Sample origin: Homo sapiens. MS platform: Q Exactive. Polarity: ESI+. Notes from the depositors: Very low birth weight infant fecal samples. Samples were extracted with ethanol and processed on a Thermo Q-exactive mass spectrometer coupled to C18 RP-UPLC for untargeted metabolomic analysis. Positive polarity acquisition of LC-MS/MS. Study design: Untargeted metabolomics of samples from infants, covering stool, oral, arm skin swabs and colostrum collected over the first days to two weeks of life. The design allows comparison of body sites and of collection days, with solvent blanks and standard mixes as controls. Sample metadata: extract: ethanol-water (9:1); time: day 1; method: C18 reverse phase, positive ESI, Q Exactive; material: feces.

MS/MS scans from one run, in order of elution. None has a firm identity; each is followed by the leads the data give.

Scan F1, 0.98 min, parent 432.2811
strong (>30%): 89.0599 [C4H9O2+] 133.0861 [C6H13O3+]
medium (5-30%): 87.0443 [C4H7O2+] 140.0683 177.1124 [C8H17O4+] 415.2544 [C18H39O10+ loss of NH3]
weak (<5%): 73.0652 90.0633 107.0705 134.0891 221.1386 416.2573
Annotation: Likely Nonaethylene glycol, OCCOCCOCCOCCOCCOCCOCCOCCOCCO (C18H38O10, [M+NH4]+). Class: Organooxygen compounds.
Structure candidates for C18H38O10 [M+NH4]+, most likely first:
  Nonaethylene glycol, OCCOCCOCCOCCOCCOCCOCCOCCOCCO, p=87%
  something else, p=13%

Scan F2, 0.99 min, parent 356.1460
strong (>30%): 116.0708 [C5H10NO2+]
medium (5-30%): 70.0656 [C4H8N+] 73.0288 [C3H5O2+] 84.0446 [C4H6NO+] 89.0599 [C4H9O2+] 133.0861 [C6H13O3+] 195.0768 [C9H11N2O3+] 241.0824 [C10H13N2O5+]
weak (<5%): 102.0551 117.0742 129.0661 130.0499 140.0683 167.0819 213.0876 [C9H13N2O4+] 227.1036
Annotation: Likely formula C15H21N3O7 ([M+H]+, ion C15H22N3O7+).
Structure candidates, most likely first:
  Glu-Glu-Pro, NC(CCC(=O)O)C(=O)NC(CCC(=O)O)C(=O)N1CCCC1C(=O)O as [M+H-H2O]+, p=18%
  O=C(O)CCC(NC(=O)C1CCC(=O)N1)C(=O)N1CCCC1C(=O)O as [M+H]+ (in silico), p=13%
  something else, p=69%

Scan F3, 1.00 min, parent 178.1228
strong (>30%): 119.0493 [C8H7O+ loss of C3H9N] 178.1228 [C11H16NO+ (precursor)]
medium (5-30%): 58.0657 [C3H8N+] 73.0288 91.0544 [C7H7+ loss of C4H9NO] 131.0017 149.0124
weak (<5%): 55.9350 56.9653 59.0735 88.9683 89.0598 105.0337 [C7H5O+ loss of C4H11N] 105.0703 118.0467 120.0526 128.9508 135.9454 146.9614 153.9561 161.0962 167.0229
Annotation: Likely formula C11H16NO ([M]+, ion C11H16NO+).
Structure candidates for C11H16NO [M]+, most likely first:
  trimethyl(phenacyl)azanium, C[N+](C)(C)CC(=O)c1ccccc1, p=51%
  something else, p=49%

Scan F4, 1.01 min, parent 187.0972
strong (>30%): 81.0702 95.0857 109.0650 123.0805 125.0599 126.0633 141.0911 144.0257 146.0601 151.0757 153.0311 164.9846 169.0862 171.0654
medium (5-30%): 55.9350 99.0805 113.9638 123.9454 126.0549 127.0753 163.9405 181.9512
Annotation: Likely formula C9H14O4 ([M+H]+, ion C9H15O4+). Some main peaks are unassigned, so the spectrum may be mixed.

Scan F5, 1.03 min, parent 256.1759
strong (>30%): 89.0599 [C4H9O2+] 133.0860 [C6H13O3+] 239.1490 [C10H23O6+ loss of NH3]
medium (5-30%): 87.0442 [C4H7O2+] 140.0684 177.1122 [C8H17O4+ loss of C2H9NO2] 240.1527
weak (<5%): 90.0632 95.0490 99.0440 109.0649 111.0804 121.0646 134.0895 149.0597 151.0968 [C6H15O4+] 179.1065 187.0275 195.1224 [C8H19O5+ loss of C2H7NO] 215.0368 221.1173 239.1277
Annotation: Likely pentaethylene glycol, OCCOCCOCCOCCOCCO (C10H22O6, [M+NH4]+). Class: Organooxygen compounds.
Structure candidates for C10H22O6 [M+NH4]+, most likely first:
  pentaethylene glycol, OCCOCCOCCOCCOCCO, p=81%
  something else, p=19%

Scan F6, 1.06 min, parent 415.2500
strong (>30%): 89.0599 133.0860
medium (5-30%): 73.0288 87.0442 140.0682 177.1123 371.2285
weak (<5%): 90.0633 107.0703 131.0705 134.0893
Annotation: By mass alone: 89.0599 C4H9O2+, 87.0442 C4H7O2+, 73.0288 C3H5O2+. Often a marker: 89.0599 (polyethylene glycol unit); isomers are possible.

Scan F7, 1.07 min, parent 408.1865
strong (>30%): 167.0704 [C9H11O3+]
medium (5-30%): 168.0742 211.0972 [C11H15O4+] 225.1106
weak (<5%): 181.0865 183.0999 193.0858 [C11H13O3+] 229.1074 [C11H17O5+] 238.0125
Annotation: Tentatively COc1cc(CC(O)CO)cc(OC)c1OC1OC(CO)C(O)C(O)C1O or a related isomer (C17H26O10, [M+NH4]+).
Structure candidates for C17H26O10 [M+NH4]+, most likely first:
  COc1cc(CC(O)CO)cc(OC)c1OC1OC(CO)C(O)C(O)C1O, p=52%
  Todatriol glucoside, COc1cc(CC(O)COC2OC(CO)C(O)C(O)C2O)cc(O)c1OC, p=10%
  COc1cc(CC(O)COC2OC(CO)C(O)C(O)C2O)cc(OC)c1O, p=6%
  something else, p=32%

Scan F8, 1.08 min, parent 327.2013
strong (>30%): 89.0599 [C4H9O2+] 133.0860 [C6H13O3+]
medium (5-30%): 177.1124 [C8H17O4+] 283.1750 [C12H27O7+ loss of C2H4O] 327.2023 [C14H31O8+ (precursor)]
weak (<5%): 73.0287 87.0442 90.0631 107.0705 134.0893 239.1491
Annotation: [M+H]+ of C14H30O8; best candidate, uncertain: heptaethylene glycol, OCCOCCOCCOCCOCCOCCOCCO.
Structure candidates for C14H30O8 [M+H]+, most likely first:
  heptaethylene glycol, OCCOCCOCCOCCOCCOCCOCCO, p=59%
  something else, p=41%

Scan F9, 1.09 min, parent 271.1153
strong (>30%): 87.0442 [C4H7O2+] 271.1152 [C11H20NaO6+ (precursor)]
medium (5-30%): 89.0599 [C4H9O2+] 103.0390 [C4H7O3+] 131.0708 [C6H11O3+] 133.0859 [C6H13O3+] 219.1227 [C10H19O5+ loss of CHNaO] 239.1489
weak (<5%): 84.9598 90.0631 95.0489 134.0893 151.0967 [C6H15O4+] 183.1143 192.9114 210.9209 211.0947 220.9057 229.1180 240.1531 247.0475 248.9006
Annotation: Ion formula probably C11H20NaO6+. This ion alone may not settle the call.

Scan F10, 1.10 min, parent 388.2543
strong (>30%): 89.0598 [C4H9O2+] 133.0860 [C6H13O3+]
medium (5-30%): 90.0631 140.0682 177.1123 [C8H17O4+] 371.2280 [C16H35O9+ loss of NH3]
weak (<5%): 87.0442 [C4H7O2+] 107.0704 131.0702 134.0893 178.1156 221.1385 239.1494 283.1744 327.2015 372.2320
Annotation: Likely Octaethylene glycol, OCCOCCOCCOCCOCCOCCOCCOCCO (C16H34O9, [M+NH4]+). Class: Organooxygen compounds.
Structure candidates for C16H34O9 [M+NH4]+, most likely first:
  Octaethylene glycol, OCCOCCOCCOCCOCCOCCOCCOCCO, p=90%
  something else, p=10%

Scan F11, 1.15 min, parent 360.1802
strong (>30%): 105.0336 [C7H5O+] 140.0469 [C7H8O3+•] 155.0703 [C8H11O3+] 163.0755 [C10H11O2+] 199.0605 [C9H11O5+]
medium (5-30%): 85.0285 [C4H5O2+] 123.0442 [C7H7O2+] 149.0598 [C9H9O2+] 164.0788 181.0497 [C9H9O4+]
weak (<5%): 95.0491 [C6H7O+] 123.1258 156.8071 158.1814 332.3998 344.0802
Annotation: Ion formula probably C20H26NO5+.
Structure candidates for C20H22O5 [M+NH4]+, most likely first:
  Di(propylene glycol) dibenzoate, CC(COCC(C)OC(=O)c1ccccc1)OC(=O)c1ccccc1, p=32%
  2-(2-benzoyloxypropoxy)propyl benzoate, CC(COC(=O)c1ccccc1)OCC(C)OC(=O)c1ccccc1, p=10%
  3-(3-benzoyloxypropoxy)propyl benzoate, O=C(OCCCOCCCOC(=O)c1ccccc1)c1ccccc1, p=9%
  2-(1-benzoyloxypropan-2-yloxy)propyl benzoate, CC(COC(=O)c1ccccc1)OC(C)COC(=O)c1ccccc1, p=4%
  something else, p=45%

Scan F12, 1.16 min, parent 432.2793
strong (>30%): 89.0599 [C4H9O2+] 133.0860 [C6H13O3+]
medium (5-30%): 140.0680 177.1122 [C8H17O4+] 415.2562 [C18H39O10+ loss of NH3]
weak (<5%): 73.0651 73.9376 87.0443 [C4H7O2+] 90.0632 107.0707 131.0708 134.0891 221.1376 283.1751 341.7509 416.2562
Annotation: Likely Nonaethylene glycol, OCCOCCOCCOCCOCCOCCOCCOCCOCCO (C18H38O10, [M+NH4]+). Class: Organooxygen compounds.
Structure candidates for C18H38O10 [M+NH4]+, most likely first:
  Nonaethylene glycol, OCCOCCOCCOCCOCCOCCOCCOCCOCCO, p=87%
  something else, p=13%

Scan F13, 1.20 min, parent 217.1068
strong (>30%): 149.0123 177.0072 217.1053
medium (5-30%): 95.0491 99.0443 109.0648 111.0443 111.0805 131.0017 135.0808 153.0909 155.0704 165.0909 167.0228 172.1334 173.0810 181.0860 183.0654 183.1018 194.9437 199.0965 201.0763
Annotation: Neutral losses: H2O to 199.0965, 2 H2O to 181.0860, CH2O2 + H2O to 153.0909. By mass alone: 111.0443 C6H7O2+, 99.0443 C5H7O2+.

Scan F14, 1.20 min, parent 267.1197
strong (>30%): 267.1201 [C12H20NaO5+ (precursor)]
medium (5-30%): 73.0288 [C3H5O2+] 89.0599 [C4H9O2+] 133.0862 [C6H13O3+] 193.0497
weak (<5%): 74.0321 81.0701 [C6H9+] 87.0445 [C4H7O2+] 95.0857 [C7H11+] 103.0390 [C4H7O3+] 136.0616 165.0550 [C9H9O3+] 166.0829 177.1114 [C8H17O4+ loss of C4H3NaO] 198.9898 209.0788 [C9H14NaO4+ loss of C3H6O] 225.1102 [C10H18NaO4+ loss of C2H2O] 227.0009 235.0579 239.1487 245.0100 249.1090 [C12H18NaO4+ loss of H2O]
Annotation: Ion formula probably C12H20NaO5+.

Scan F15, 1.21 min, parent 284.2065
strong (>30%): 89.0599 [C4H9O2+] 133.0861 [C6H13O3+] 239.1492 [C10H23O6+ loss of C2H7N]
medium (5-30%): 151.0966 [C6H15O4+] 177.1124 240.1525
weak (<5%): 87.0442 90.0632 107.0704 134.0894 195.1228 284.2055 [C12H30NO6+ (precursor)]
Annotation: [M+NH4]+ of C12H26O6; best candidate, uncertain: 3,6,9,12,15-Pentaoxaheptadecan-1-ol, CCOCCOCCOCCOCCOCCO. Class: Organooxygen compounds.
Structure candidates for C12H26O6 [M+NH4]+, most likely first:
  3,6,9,12,15-Pentaoxaheptadecan-1-ol, CCOCCOCCOCCOCCOCCO, p=55%
  something else, p=45%
